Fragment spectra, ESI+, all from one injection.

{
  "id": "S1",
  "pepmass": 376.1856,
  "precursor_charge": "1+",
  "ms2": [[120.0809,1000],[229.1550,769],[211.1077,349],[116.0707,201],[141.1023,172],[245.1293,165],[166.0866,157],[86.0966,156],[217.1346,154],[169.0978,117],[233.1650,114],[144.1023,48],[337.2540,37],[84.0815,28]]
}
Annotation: Best ion formula, uncertain: C19H26N3O5+. Retention 3.0 min.
Assigned peaks: 245.1293 C14H17N2O2+; 233.1650 C14H21N2O+; 229.1550 C11H21N2O3+; 217.1346 C13H17N2O+; 211.1077 C10H15N2O3+; 169.0978 C8H13N2O2+; 166.0866 C9H12NO2+; 144.1023 C7H14NO2+; 141.1023 C7H13N2O+; 120.0809 C8H10N+; 116.0707 C5H10NO2+; 86.0966 C5H12N+

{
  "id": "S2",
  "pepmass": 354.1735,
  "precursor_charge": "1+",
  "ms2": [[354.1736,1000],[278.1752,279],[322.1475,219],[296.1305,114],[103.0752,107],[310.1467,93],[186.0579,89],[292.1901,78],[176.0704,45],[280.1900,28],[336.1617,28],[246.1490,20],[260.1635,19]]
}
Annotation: Ion C18H28NO4S+, likely [M+H]+ of C18H27NO4S; structure open. Retention 5.2 min.
Assigned peaks: 354.1736 C18H28NO4S+ precursor; 322.1475 C17H24NO3S+ (CH4O lost); 310.1467 C16H24NO3S+ (C2H4O lost); 292.1901 C17H26NO3+ (CH2OS lost); 280.1900 C16H26NO3+ (C2H2OS lost); 278.1752 C16H24NO3+ (C2H4OS lost); 246.1490 C15H20NO2+; 186.0579 C8H12NO2S+; 176.0704 C10H10NO2+; 103.0752 C5H11O2+

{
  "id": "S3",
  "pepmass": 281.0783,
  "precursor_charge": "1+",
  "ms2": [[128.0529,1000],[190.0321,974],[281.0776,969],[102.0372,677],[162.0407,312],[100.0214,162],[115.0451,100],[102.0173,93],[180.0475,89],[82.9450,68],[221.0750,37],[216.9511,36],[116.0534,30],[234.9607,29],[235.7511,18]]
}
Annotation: Tentatively CN1CCSC1C1CSC(c2ccccc2O)=N1 (C13H16N2OS2, [M+H]+). Retention 3.7 min.
Ranked candidates for C13H16N2OS2 [M+H]+: CN1CCSC1C1CSC(c2ccccc2O)=N1, p=0.67; none of these, p=0.33
Assigned peaks: 281.0776 C13H17N2OS2+ precursor; 190.0321 C10H8NOS+ (C3H9NS lost); 180.0475 C9H10NOS+; 162.0407 C6H12NS2+; 128.0529 C6H10NS+; 102.0372 C4H8NS+; 100.0214 C4H6NS+

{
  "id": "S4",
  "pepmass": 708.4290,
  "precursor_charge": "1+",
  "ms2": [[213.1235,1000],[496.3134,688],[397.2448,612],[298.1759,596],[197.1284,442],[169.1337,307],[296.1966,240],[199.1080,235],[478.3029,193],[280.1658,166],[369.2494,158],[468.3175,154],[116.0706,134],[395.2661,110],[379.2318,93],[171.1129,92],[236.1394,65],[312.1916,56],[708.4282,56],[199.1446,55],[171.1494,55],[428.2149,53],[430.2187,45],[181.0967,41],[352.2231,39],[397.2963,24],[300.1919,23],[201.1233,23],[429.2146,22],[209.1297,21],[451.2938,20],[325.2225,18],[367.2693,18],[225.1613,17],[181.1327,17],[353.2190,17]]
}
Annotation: [M+H]+ of C34H57N7O9; probably CC(C)C(NC(=O)C(NC(=O)C1CCCN1C(=O)C(N)C(C)O)C(C)C)C(=O)NC(C(=O)N1CCCC1C(=O)N1CCCC1C(=O)O)C(C)C or a near isomer. Retention 2.3 min.
Ranked candidates for C34H57N7O9 [M+H]+: CC(C)C(NC(=O)C(NC(=O)C1CCCN1C(=O)C(N)C(C)O)C(C)C)C(=O)NC(C(=O)N1CCCC1C(=O)N1CCCC1C(=O)O)C(C)C, p=0.78; none of these, p=0.22
Assigned peaks: 708.4282 C34H58N7O9+ precursor; 496.3134 C24H42N5O6+; 428.2149 C18H30N5O7+; 395.2661 C20H35N4O4+; 379.2318 C18H35O8+; 312.1916 C15H26N3O4+; 298.1759 C14H24N3O4+; 296.1966 C15H26N3O3+; 280.1658 C14H22N3O3+; 236.1394 C12H18N3O2+; 213.1235 C10H17N2O3+; 199.1446 C10H19N2O2+; 199.1080 C9H15N2O3+; 197.1284 C10H17N2O2+; 181.0967 C9H13N2O2+; 171.1494 C9H19N2O+; 171.1129 C8H15N2O2+; 169.1337 C9H17N2O+; 116.0706 C5H10NO2+

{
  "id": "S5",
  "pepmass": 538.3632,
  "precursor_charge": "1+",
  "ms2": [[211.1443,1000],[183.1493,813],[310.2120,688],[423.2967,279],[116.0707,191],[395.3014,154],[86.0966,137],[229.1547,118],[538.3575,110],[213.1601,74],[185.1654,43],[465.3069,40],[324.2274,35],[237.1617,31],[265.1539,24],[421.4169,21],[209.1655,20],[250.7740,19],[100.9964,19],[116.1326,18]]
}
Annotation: Small ions: 116.0707 C5H10NO2+, 86.0966 C5H12N+. No formula scored well. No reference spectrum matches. Retention 2.8 min.

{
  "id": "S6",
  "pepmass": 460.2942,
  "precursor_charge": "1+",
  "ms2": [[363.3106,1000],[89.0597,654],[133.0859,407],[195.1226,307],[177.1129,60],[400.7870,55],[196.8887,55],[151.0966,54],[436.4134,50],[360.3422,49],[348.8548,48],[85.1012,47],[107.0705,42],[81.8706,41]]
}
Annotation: [M+NH4]+ of C20H42O8S; probably CCCCCCCCCCCCOCCOCCOCCOCCOS(=O)(=O)O or a near isomer. Likely class: Organic sulfuric acids and derivatives. Retention 5.2 min.
Ranked candidates for C20H42O8S [M+NH4]+: CCCCCCCCCCCCOCCOCCOCCOCCOS(=O)(=O)O, p=0.75; none of these, p=0.25
Assigned peaks: 363.3106 C20H43O5+ (H3NO3S lost); 195.1226 C8H19O5+; 177.1129 C8H17O4+; 151.0966 C6H15O4+; 133.0859 C6H13O3+; 107.0705 C4H11O3+; 89.0597 C4H9O2+; 85.1012 C6H13+

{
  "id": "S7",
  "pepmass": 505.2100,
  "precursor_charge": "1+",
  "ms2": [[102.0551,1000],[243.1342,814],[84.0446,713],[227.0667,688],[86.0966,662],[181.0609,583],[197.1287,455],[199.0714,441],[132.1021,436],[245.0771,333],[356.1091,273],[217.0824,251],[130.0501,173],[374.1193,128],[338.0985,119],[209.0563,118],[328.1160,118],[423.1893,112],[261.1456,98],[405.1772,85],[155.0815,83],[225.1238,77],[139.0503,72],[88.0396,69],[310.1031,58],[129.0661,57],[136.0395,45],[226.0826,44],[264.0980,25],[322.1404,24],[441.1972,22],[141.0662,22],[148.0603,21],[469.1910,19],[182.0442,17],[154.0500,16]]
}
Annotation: Small ions: 155.0815 C7H11N2O2+, 139.0503 C6H7N2O2+, 132.1021 C6H14NO2+, 130.0501 C5H8NO3+, 129.0661 C5H9N2O2+, 102.0551 C4H8NO2+, 88.0396 C3H6NO2+, 86.0966 C5H12N+, 84.0446 C4H6NO+. No formula scored well. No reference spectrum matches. Retention 1.5 min.

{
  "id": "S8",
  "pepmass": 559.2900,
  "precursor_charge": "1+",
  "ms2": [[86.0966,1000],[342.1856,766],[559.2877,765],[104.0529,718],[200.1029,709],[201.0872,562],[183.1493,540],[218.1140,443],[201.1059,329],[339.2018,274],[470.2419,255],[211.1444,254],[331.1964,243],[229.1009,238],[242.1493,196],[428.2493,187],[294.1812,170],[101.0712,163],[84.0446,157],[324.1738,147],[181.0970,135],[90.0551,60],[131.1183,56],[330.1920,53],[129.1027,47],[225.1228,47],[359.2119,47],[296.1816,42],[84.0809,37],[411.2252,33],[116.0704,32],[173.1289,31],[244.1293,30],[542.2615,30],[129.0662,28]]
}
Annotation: Small ions: 131.1183 C6H15N2O+, 101.0712 C4H9N2O+, 90.0551 C3H8NO2+, 86.0966 C5H12N+, 84.0446 C4H6NO+. Candidate ion formulas, none certain: C24H43N6O7S+ (100% of fragment height). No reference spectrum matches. Retention 2.0 min.

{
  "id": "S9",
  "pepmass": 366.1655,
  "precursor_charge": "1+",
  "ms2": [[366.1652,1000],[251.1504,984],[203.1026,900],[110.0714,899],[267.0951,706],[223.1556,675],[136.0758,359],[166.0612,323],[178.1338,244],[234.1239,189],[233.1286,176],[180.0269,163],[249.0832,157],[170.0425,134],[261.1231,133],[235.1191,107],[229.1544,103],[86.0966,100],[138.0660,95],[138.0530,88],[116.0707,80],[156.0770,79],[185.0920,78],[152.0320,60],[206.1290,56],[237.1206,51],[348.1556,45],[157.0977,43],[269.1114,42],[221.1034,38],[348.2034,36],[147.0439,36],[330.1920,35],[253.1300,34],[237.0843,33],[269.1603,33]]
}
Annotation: Ion C15H25N3NaO6+, likely [M+Na]+ of C15H25N3O6; structure open. Retention 0.7 min.
Ranked candidates for C15H25N3O6 [M+Na]+: Pro-Glu-Val, CC(C)C(NC(=O)C(CCC(=O)O)NC(=O)C1CCCN1)C(=O)O, p=0.49; none of these, p=0.51
Assigned peaks: 366.1652 C15H25N3NaO6+ precursor; 269.1114 C10H18N2NaO5+ (C5H7NO lost); 267.0951 C10H16N2NaO5+ (C5H9NO lost); 261.1231 C14H17N2O3+; 237.1206 C10H18N2NaO3+; 234.1239 C12H16N3O2+; 233.1286 C13H17N2O2+; 229.1544 C11H21N2O3+; 206.1290 C11H16N3O+; 203.1026 C8H15N2O4+; 185.0920 C8H13N2O3+; 180.0269 C6H7NNaO4+; 178.1338 C10H16N3+; 170.0425 C5H9NNaO4+; 166.0612 C7H8N3O2+; 157.0977 C7H13N2O2+; 156.0770 C6H10N3O2+; 152.0320 C5H7NNaO3+; 138.0660 C6H8N3O+; 138.0530 C5H9NNaO2+; 136.0758 C8H10NO+; 116.0707 C5H10NO2+; 110.0714 C5H8N3+; 86.0966 C5H12N+

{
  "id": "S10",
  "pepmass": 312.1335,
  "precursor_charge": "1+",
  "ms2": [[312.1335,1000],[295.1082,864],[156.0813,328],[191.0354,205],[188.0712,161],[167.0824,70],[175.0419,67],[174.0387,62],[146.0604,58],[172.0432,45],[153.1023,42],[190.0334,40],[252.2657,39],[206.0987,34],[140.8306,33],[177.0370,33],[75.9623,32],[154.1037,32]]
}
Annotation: Ion C17H18N3O3+, likely [M+H]+ of C17H17N3O3; structure open. Retention 3.2 min.
Assigned peaks: 312.1335 C17H18N3O3+ precursor; 295.1082 C17H15N2O3+ (NH3 lost); 188.0712 C11H10NO2+; 167.0824 C8H11N2O2+; 156.0813 C11H10N+; 153.1023 C8H13N2O+; 146.0604 C9H8NO+

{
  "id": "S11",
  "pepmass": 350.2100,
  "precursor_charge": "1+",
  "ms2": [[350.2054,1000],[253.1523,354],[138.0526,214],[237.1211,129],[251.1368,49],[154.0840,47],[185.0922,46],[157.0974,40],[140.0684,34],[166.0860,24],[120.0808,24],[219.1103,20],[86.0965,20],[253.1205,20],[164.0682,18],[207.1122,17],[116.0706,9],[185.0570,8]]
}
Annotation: Small ions: 157.0974 C7H13N2O2+, 120.0808 C8H10N+, 86.0965 C5H12N+. No formula scored well. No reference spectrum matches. Retention 1.8 min.

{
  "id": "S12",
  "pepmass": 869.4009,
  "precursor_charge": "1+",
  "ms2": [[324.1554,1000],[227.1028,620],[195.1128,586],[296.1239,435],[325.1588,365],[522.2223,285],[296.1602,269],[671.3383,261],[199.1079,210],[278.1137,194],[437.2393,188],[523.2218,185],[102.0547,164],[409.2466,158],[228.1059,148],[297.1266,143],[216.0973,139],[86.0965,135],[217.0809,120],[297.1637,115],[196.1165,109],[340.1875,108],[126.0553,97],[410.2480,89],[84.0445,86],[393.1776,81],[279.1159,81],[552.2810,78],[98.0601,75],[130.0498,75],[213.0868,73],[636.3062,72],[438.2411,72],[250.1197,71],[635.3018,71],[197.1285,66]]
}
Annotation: Small ions: 130.0498 C5H8NO3+, 126.0553 C6H8NO2+, 102.0547 C4H8NO2+, 98.0601 C5H8NO+, 86.0965 C5H12N+, 84.0445 C4H6NO+. No formula scored well. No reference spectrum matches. Retention 2.1 min.

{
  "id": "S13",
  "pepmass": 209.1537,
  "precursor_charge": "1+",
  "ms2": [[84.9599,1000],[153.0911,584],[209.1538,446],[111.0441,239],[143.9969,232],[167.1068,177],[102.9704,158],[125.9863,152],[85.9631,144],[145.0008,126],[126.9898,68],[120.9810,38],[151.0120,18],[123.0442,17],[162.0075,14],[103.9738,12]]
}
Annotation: Ion C13H21O2+, likely [M+H]+ of C13H20O2; structure open. Some main peaks are unassigned, so the spectrum may be mixed. Retention 4.6 min.

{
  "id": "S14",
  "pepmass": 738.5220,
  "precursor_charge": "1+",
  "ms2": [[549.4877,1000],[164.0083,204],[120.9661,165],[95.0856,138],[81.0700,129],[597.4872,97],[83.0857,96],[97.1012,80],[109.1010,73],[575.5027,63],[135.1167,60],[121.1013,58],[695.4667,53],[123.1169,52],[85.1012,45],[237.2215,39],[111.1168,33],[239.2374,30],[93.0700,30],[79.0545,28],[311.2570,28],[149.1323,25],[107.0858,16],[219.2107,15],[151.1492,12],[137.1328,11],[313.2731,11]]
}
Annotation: Small ions: 135.1167 C10H15+, 123.1169 C9H15+, 121.1013 C9H13+, 109.1010 C8H13+, 97.1012 C7H13+, 95.0856 C7H11+, 83.0857 C6H11+, 81.0700 C6H9+. No formula scored well. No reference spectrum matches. Retention 5.4 min.

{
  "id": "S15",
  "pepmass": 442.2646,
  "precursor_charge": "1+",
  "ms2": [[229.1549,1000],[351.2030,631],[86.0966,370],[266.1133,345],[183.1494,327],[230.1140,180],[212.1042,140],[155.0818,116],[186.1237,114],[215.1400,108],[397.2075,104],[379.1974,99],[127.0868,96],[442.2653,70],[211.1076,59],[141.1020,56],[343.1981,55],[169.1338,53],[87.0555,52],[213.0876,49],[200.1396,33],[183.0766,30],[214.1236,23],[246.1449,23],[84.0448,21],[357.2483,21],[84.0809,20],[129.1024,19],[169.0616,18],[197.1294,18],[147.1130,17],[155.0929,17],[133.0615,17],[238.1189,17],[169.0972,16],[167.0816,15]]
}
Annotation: Best ion formula, uncertain: C20H36N5O6+. Retention 2.1 min.
Assigned peaks: 442.2653 C20H36N5O6+ precursor; 397.2075 C18H29N4O6+ (C2H7N lost); 379.1974 C18H27N4O5+ (C2H9NO lost); 351.2030 C17H27N4O4+ (C3H9NO2 lost); 343.1981 C15H27N4O5+ (C5H9NO lost); 266.1133 C12H16N3O4+; 230.1140 C9H16N3O4+; 229.1549 C11H21N2O3+; 215.1400 C10H19N2O3+; 213.0876 C9H13N2O4+; 212.1042 C11H16O4+•; 211.1076 C10H15N2O3+; 186.1237 C8H16N3O2+; 183.1494 C10H19N2O+; 169.1338 C9H17N2O+; 155.0818 C7H11N2O2+; 141.1020 C7H13N2O+; 127.0868 C6H11N2O+; 87.0555 C3H7N2O+; 86.0966 C5H12N+

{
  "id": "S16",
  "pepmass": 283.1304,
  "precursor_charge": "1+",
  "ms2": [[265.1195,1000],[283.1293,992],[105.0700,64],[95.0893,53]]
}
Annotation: Best ion formula, uncertain: C14H15N6O+. A better scan would help confirm this. Retention 4.0 min.
Assigned peaks: 283.1293 C14H15N6O+ precursor; 265.1195 C14H13N6+ (H2O lost); 105.0700 C8H9+

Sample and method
Listed for the study as a whole: Pseudomonas, Bacillus
MS platform: Q Exactive
Medium: LB
Time: 96 hours
Study: Pseud Bac timecourse
MassIVE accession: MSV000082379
